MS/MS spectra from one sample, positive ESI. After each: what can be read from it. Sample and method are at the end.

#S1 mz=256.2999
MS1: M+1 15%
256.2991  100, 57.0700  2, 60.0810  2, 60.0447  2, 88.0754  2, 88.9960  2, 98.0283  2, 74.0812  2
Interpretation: The ion is C17H38N+. RT = 7.6 min

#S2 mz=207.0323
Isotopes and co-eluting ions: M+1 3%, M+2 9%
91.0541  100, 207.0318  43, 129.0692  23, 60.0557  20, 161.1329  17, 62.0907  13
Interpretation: Small ions: 129.0692 C10H9+, 91.0541 C7H7+. Commonly read as 91.0541 (benzyl or tropylium), though other structures fit. Formula: undetermined. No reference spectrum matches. RT = 7.7 min

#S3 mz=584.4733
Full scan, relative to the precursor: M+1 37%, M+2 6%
89.0595  100 = C4H9O2+, 133.0855  51 = C6H13O3+, 71.0855  19 = C5H11+, 177.1120  17 = C8H17O4+, 85.1010  14 = C6H13+, 57.0700  14 = C4H9+, 527.0438  9, 329.9850  8, 73.0644  8 = C4H9O+, 95.9868  8, 133.0645  7 = C9H9O+, 305.7516  7
Interpretation: Tentatively CCCCCCCCCCCCCCOCCOCCOCCOCCOCCOCCOCCOCCO or a related isomer (C30H62O9, [M+NH4]+). Class: Organooxygen compounds. RT = 7.5 min.
Structure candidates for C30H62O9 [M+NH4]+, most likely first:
- 0.59 CCCCCCCCCCCCCCOCCOCCOCCOCCOCCOCCOCCOCCO
- 0.41 other

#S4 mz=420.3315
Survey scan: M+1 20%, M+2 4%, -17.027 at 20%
171.1377  100 = C10H19O2+ (*CCOC(=O)C(CC)CCCC), 57.0700  14 = C4H9+ (*CCCC)
Interpretation: [M+NH4]+ of C22H42O6, probably Triethylene glycol bis(2-ethylhexanoate), CCCCC(CC)C(=O)OCCOCCOCCOC(=O)C(CC)CCCC. RT = 7.4 min.
Structure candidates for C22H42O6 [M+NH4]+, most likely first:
- 0.86 Triethylene glycol bis(2-ethylhexanoate), CCCCC(CC)C(=O)OCCOCCOCCOC(=O)C(CC)CCCC
- 0.14 other

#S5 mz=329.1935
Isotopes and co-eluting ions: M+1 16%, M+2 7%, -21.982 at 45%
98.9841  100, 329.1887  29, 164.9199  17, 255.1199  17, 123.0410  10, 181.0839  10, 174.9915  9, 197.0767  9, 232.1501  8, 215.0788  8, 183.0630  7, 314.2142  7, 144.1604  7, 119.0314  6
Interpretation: Ranked ion formulas (unconfirmed): C15H30NaO6+, score 0.14. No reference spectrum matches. RT = 7.2 min

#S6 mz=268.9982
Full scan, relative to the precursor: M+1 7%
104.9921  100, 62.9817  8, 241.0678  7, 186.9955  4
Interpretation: Probably not a sample metabolite as such: salt cluster ion, C6H9O6Na4+. RT = 7.3 min

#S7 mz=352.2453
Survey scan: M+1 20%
81.0184  100 = CH5O4+, 194.1151  66 = C9H17NNaO2+, 95.0855  42 = C7H11+, 81.0697  41 = C6H9+, 142.1591  38 = C9H20N+, 109.1010  23 = C8H13+, 94.0262  18 = C3H5NNaO+, 150.0889  18 = C7H13NNaO+, 335.2929  17, 67.0542  16 = C5H7+, 135.1160  13 = C10H15+, 128.1435  13 = C8H18N+, 108.0418  12 = C4H7NNaO+, 69.0700  12 = C5H9+
Interpretation: Ion C18H35NNaO4+, likely [M+Na]+ of C18H35NO4; structure open. A better scan would help confirm this. RT = 7.1 min.
Structure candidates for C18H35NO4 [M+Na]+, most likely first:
- 0.14 CCCCCCCCC1OOC(CCCCCCCC(N)=O)O1 (in silico)
- 0.86 other

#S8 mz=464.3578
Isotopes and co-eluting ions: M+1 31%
171.1376  100 = C10H19O2+, 57.0700  14 = C4H9+
Interpretation: Tentatively Tetraethylene glycol di(2-ethylhexanoate), CCCCC(CC)C(=O)OCCOCCOCCOCCOC(=O)C(CC)CCCC (C24H46O7, [M+NH4]+). RT = 7.2 min.
Structure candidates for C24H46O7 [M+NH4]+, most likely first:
- 0.51 Tetraethylene glycol di(2-ethylhexanoate), CCCCC(CC)C(=O)OCCOCCOCCOCCOC(=O)C(CC)CCCC
- 0.10 CC(C)CCCCC(=O)OCCOCCOCCOCCOC(=O)CCCCC(C)C
- 0.10 CCCCCCCC(=O)OCCOCCOCCOCCOC(=O)C(CC)CCCC
- 0.06 2-[2-[2-(2-octanoyloxyethoxy)ethoxy]ethoxy]ethyl octanoate, CCCCCCCC(=O)OCCOCCOCCOCCOC(=O)CCCCCCC
- 0.23 other

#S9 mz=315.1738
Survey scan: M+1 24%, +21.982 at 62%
117.0697  100 = C9H9+, 91.0541  25 = C7H7+
Interpretation: Best ion formula, uncertain: C23H23O+. RT = 7.1 min

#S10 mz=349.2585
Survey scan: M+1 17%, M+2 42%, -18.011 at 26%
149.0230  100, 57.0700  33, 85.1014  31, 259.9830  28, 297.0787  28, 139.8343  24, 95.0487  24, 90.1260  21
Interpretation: Best ion formula, uncertain: C18H37O6+. RT = 7.5 min

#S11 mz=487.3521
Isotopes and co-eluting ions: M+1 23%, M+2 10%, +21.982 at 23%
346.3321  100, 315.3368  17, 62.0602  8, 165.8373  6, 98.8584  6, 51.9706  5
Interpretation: Small ions: 62.0602 C2H8NO+. Ranked ion formulas (unconfirmed): C29H47N2O4+, score 0.66. Top candidate: [M+H]+ of C29H46N2O4. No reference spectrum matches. RT = 7.3 min

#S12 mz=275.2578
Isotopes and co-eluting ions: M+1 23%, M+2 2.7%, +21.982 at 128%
89.0595  100, 57.0701  84 = C4H9+, 71.0854  62 = C5H11+, 107.0702  47 = C4H11O3+, 85.1010  30 = C6H13+, 62.9820  12, 121.0154  11, 113.1226  10, 71.9996  10
Interpretation: Likely 2-(2-dodecoxyethoxy)ethanol, CCCCCCCCCCCCOCCOCCO or a close isomer (C16H34O3, [M+H]+). Class: Organooxygen compounds. RT = 7.2 min.
Structure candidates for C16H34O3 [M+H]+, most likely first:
- 0.76 2-(2-dodecoxyethoxy)ethanol, CCCCCCCCCCCCOCCOCCO
- 0.24 other

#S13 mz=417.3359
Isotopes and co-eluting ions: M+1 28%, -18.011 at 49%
417.3346  100 = C27H45O3+ precursor, 381.3119  97, 399.3246  94 = C27H43O2+, 83.0854  71 = C6H11+, 95.0854  54 = C7H11+, 353.3172  52, 91.9978  50, 81.0700  49 = C6H9+, 109.1012  45 = C8H13+, 71.0854  44 = C5H11+, 357.3173  43, 247.2419  37 = C18H31+, 107.0848  34 = C8H11+, 100.0864  33
Interpretation: The ion is C27H45O3+. Class: Steroids and steroid derivatives. RT = 7.2 min.
Structure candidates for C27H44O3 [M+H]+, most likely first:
- 0.22 Calcitriol, C=C1C(=CC=C2CCCC3(C)C2CCC3C(C)CCCC(C)(C)O)CC(O)CC1O
- 0.16 Secalciferol, C=C1CCC(O)CC1=CC=C1CCCC2(C)C1CCC2C(C)CCC(O)C(C)(C)O
- 0.13 C=C1CCC(O)C(O)C1=CC=C1CCCC2(C)C1CCC2C(C)CCCC(C)(C)O
- 0.10 Tacalcitol, C=C1C(=CC=C2CCCC3(C)C2CCC3C(C)CCC(O)C(C)C)CC(O)CC1O
- 0.04 CC(C)CCCC(C)C1CCC2C3=CC(=O)C4CC(O)C(O)CC4(C)C3CCC21C
- 0.35 other

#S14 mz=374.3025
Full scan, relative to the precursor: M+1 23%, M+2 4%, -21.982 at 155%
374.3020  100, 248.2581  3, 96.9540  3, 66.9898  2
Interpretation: The ion is C22H41NNaO2+. This ion alone may not settle the call. RT = 7.2 min

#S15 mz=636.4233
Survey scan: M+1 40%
184.0732  100 = C5H15NO4P+, 86.0964  8 = C5H12N+
Interpretation: Ion C32H63NO9P+, likely [M+H]+ of C32H62NO9P; structure open. Class: Glycerophospholipids. RT = 7.2 min

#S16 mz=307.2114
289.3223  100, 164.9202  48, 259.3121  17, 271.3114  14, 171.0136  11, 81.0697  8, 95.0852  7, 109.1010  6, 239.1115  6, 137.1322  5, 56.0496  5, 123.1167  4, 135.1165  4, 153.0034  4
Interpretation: Small ions: 95.0852 C7H11+, 81.0697 C6H9+. Formula: undetermined. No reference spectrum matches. The spectrum may be mixed. RT = 7.1 min

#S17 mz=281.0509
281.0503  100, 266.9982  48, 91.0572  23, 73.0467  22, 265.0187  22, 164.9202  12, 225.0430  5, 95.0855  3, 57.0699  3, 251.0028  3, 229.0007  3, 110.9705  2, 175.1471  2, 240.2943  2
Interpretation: Likely siloxane background ion. RT = 7.3 min

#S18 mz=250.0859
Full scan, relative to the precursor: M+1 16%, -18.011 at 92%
232.0752  100 = C16H10NO+, 105.0333  25 = C7H5O+, 204.0806  22 = C15H10N+, 250.0855  19 = C16H12NO2+ precursor
Interpretation: Tentatively 2-Cyano-3,3-diphenylacrylic acid, N#CC(C(=O)O)=C(c1ccccc1)c1ccccc1 (C16H11NO2, [M+H]+). RT = 7.3 min.
Structure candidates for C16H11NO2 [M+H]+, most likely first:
- 0.68 2-Cyano-3,3-diphenylacrylic acid, N#CC(C(=O)O)=C(c1ccccc1)c1ccccc1
- 0.32 other

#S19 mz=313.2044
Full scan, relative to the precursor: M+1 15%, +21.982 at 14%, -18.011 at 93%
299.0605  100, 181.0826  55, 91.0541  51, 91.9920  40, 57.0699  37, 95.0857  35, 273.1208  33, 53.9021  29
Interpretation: Likely siloxane background ion. A better scan would help confirm this. RT = 7.3 min

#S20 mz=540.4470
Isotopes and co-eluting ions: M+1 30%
89.0594  100, 133.0855  51, 71.0854  42 = C5H11+, 57.0700  24 = C4H9+, 85.1010  24 = C6H13+, 505.8463  12, 485.0212  12, 177.1118  11, 51.9063  8, 120.8805  8, 261.9255  8, 71.0820  7, 78.9439  7
Interpretation: Tentatively CCCCCCCCCCCCCCOCCOCCOCCOCCOCCOCCOCCO or a related isomer (C28H58O8, [M+NH4]+). Class: Organooxygen compounds. RT = 7.6 min.
Structure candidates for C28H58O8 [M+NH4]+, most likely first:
- 0.58 CCCCCCCCCCCCCCOCCOCCOCCOCCOCCOCCOCCO
- 0.42 other

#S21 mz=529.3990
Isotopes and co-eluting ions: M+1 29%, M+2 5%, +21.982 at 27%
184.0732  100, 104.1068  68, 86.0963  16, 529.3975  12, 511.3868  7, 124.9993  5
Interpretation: Ranked ion formulas (unconfirmed): C32H53N2O4+, score 0.82; C25H58N2O7P+, score 0.16. Top candidate: [M+H]+ of C32H52N2O4. Assuming C32H53N2O4+: fragments: 511.3868 C32H51N2O3+, 104.1068 C5H14NO+, 86.0963 C5H12N+. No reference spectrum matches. RT = 7.2 min

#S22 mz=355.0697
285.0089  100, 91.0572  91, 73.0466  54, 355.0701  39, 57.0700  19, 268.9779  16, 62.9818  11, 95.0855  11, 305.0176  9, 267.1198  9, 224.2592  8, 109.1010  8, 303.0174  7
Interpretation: Likely siloxane background ion. RT = 7.7 min

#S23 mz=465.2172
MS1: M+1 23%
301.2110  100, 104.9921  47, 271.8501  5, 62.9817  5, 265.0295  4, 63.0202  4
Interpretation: Ranked ion formulas (unconfirmed): C25H32F3N2OS+, score 0.53. Top candidate: [M+H]+ of C25H31F3N2OS. Assuming C25H32F3N2OS+: fragments: 265.0295 C14H8F3S+, 104.9921 C2H2FN2S+. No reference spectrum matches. RT = 7.3 min

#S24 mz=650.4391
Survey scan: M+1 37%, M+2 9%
184.0731  100 = C5H15NO4P+, 86.0962  7 = C5H12N+
Interpretation: Tentatively the lipid PC 25:1;O (C33H65NO9P, [M]+). RT = 7.3 min

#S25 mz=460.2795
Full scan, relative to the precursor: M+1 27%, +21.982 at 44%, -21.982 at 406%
417.2356  100 = C19H39NaO6P+, 176.9917  45 = C3H7NaO5P+, 422.2037  7, 337.2656  6, 85.0306  5
Interpretation: Tentatively the lipid LPE O-16:1 (C21H44NO6P, [M+Na]+). RT = 7.5 min

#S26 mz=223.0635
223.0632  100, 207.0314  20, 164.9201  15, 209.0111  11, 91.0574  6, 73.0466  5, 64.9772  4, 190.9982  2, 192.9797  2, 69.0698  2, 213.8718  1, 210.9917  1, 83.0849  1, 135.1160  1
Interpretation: Likely siloxane background ion. RT = 7.2 min

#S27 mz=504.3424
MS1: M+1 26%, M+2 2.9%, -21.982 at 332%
445.2679  100 = C21H43NaO6P+, 104.1068  67 = C5H14NO+, 86.0963  15 = C5H12N+, 440.7451  5, 283.0432  4, 411.3749  4, 428.0706  4
Interpretation: Tentatively the lipid LPC O-16:0 (C24H52NO6P, [M+Na]+). RT = 7.4 min

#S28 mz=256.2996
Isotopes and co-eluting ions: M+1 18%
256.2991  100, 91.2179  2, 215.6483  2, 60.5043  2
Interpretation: The ion is C17H38N+. A better scan would help confirm this. RT = 7.2 min

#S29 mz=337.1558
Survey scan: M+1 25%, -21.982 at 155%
337.1557  100 = C23H22NaO+ precursor, 320.3020  20, 109.1012  17 = C8H13+, 83.0854  14 = C6H11+, 69.0699  10 = C5H9+, 302.2920  10, 95.0853  9 = C7H11+, 111.1166  9 = C8H15+, 107.0854  9 = C8H11+, 110.1046  7, 57.0699  7 = C4H9+, 71.0856  6 = C5H11+, 123.1168  6 = C9H15+, 91.9910  6
Interpretation: Best ion formula, uncertain: C23H22NaO+. This ion alone may not settle the call. RT = 7.1 min

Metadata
Sample origin: Homo sapiens
Acquired on: Thermo Q Exactive Orbitrap
Treatment: 13C3 serine tracer
Genotype: wild type
Strain: A549
Material: lung cancer cells
Method: reversed phase C18, positive mode
Time: 24 hours
Dataset: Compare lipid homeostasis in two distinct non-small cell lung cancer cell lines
